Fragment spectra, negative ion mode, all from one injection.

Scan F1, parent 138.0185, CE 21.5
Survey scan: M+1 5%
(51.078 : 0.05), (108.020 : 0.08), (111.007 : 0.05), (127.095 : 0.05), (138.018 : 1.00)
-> Reads as inorganic or metal-containing ion. A better scan would help confirm this. Retention time: 14.4 min.

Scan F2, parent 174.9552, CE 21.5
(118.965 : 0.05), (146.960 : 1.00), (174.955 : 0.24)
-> Probably not a sample metabolite as such: calcium adduct ion, CaC3H3O6-. Retention time: 14.4 min.

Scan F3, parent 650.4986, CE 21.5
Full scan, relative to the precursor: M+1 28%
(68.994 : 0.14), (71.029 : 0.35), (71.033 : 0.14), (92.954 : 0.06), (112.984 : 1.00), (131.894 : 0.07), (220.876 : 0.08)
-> Best ion formula, uncertain: C36H69NNaO7-. This ion alone may not settle the call. Retention time: 14.4 min.

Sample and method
Source: Solanum lycopersicum
MS platform: Thermo Q Exactive Plus Orbitrap
Sample metadata: method: C30 reversed phase, negative mode; material: roots; strain: Moneymaker; extract: isopropanol/chloroform/methanol lipid extraction; treatment: control (no waterlogging)
Data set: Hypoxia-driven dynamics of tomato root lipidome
